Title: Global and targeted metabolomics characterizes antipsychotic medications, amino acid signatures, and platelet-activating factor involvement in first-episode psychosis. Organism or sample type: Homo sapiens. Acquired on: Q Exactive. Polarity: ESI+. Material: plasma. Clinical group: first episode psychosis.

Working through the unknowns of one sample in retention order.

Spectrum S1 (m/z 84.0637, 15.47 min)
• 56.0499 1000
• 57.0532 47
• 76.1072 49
[M+H]+ of C4H6N2; best candidate, uncertain: Fomepizole, Cc1cn[nH]c1. The selected precursor is its M+1 isotope peak. (p = 0.60)

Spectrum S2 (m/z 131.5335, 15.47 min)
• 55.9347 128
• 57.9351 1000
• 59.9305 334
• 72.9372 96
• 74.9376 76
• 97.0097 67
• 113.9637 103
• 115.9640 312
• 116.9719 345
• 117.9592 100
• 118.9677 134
Likely inorganic or metal-containing ion. (p = 0.80)

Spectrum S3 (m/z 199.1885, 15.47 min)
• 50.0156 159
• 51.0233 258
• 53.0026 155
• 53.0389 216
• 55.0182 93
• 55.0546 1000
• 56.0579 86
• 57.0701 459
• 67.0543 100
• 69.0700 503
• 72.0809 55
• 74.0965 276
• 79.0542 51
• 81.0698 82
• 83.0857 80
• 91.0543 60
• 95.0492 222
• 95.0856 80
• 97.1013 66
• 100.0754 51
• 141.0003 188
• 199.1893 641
Ion C12H24NO+, likely [M+H]+ of C12H23NO; structure open. The selected precursor is its M+1 isotope peak. (p = 0.92)

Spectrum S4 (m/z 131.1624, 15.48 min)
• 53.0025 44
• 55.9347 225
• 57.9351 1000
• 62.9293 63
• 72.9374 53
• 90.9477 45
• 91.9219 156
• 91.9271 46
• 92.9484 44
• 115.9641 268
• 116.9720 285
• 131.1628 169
Likely inorganic or metal-containing ion. (p = 0.80)

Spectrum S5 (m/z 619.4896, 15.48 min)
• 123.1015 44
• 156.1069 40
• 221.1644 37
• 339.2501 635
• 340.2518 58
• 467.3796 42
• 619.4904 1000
Best ion formula, uncertain: C36H68NaO6+. This scan alone may not settle the call. (p = 0.80).
Fragment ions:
  m/z 339.2501 C18H36NaO4+
  m/z 619.4904 precursor

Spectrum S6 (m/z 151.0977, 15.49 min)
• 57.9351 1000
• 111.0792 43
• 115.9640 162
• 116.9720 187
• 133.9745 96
Best ion formula, uncertain: C7H11N4+. The call may need more than this one scan. Much of the strong signal is not assigned to this ion.
